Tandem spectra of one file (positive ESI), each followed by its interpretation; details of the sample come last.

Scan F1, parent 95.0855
strong (>30%): 67.055 [C5H7+ loss of C2H4] 62.982 55.055 [C4H7+ loss of C3H4] 46.987
medium (5-30%): 95.085 [C7H11+ (precursor)] 80.065 79.037 78.035 77.038 52.018 43.018 41.038 [C3H5+ loss of C4H6]
weak (<5%): 47.015 44.994
Result: Best ion formula, uncertain: C7H11+. This spectrum alone may not be enough to confirm it. Confidence 0.82.

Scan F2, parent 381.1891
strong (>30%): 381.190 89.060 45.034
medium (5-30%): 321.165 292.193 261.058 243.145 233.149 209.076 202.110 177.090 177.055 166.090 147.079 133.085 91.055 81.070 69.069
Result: Low-mass fragments fit 91.055 C7H7+, 89.060 C4H9O2+, 81.070 C6H9+, 69.069 C5H9+, 45.034 C2H5O+. Possible markers: 91.055 (benzyl or tropylium), 89.060 (polyethylene glycol unit). Formula: undetermined. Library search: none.

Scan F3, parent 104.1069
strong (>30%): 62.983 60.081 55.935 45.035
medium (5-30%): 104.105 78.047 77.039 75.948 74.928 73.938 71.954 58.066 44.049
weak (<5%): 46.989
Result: Composition C5H14NO+; not identified further. Some main peaks are unassigned, so the spectrum may be mixed.

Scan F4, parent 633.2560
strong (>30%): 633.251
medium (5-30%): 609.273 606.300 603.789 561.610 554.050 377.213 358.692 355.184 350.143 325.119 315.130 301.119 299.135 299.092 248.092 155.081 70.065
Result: Low-mass fragments fit 70.065 C4H8N+. Possible markers: 70.065 (proline immonium). Formula: undetermined. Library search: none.

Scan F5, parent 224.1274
strong (>30%): 122.989 107.086 [C8H11+ loss of C4H7NO3] 93.069 [C7H9+ loss of C5H9NO3] 91.054 [C7H7+ loss of C5H11NO3] 79.055 [C6H7+ loss of C6H11NO3] 57.033 [C3H5O+ loss of C9H13NO2] 55.054 [C4H7+ loss of C8H11NO3] 43.054 [C3H7+ loss of C9H11NO3]
medium (5-30%): 182.087 177.089 160.117 134.096 [C9H12N+ loss of C3H6O3] 110.094 107.048 [C7H7O+ loss of C5H11NO2] 84.972 55.945 54.948 51.022 [C4H3+ loss of C8H15NO3]
Result: Best ion formula, uncertain: C12H18NO3+. Confidence 0.83.

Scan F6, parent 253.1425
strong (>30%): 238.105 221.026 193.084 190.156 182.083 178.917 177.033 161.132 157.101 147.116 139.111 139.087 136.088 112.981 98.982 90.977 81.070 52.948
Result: Low-mass fragments fit 161.132 C12H17+, 81.070 C6H9+. Formula: undetermined. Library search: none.

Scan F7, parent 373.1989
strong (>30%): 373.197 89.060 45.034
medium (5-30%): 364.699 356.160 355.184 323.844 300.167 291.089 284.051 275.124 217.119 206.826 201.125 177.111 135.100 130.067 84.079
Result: Low-mass fragments fit 135.100 C6H15O3+, 89.060 C4H9O2+, 84.079 C5H10N+, 45.034 C2H5O+. Possible markers: 89.060 (polyethylene glycol unit). Formula: undetermined. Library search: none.

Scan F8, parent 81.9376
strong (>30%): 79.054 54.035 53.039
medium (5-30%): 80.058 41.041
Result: Formula: undetermined. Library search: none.

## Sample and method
Source: Homo sapiens
Mass spectrometer: 6545 Q-TOF LC/MS
Data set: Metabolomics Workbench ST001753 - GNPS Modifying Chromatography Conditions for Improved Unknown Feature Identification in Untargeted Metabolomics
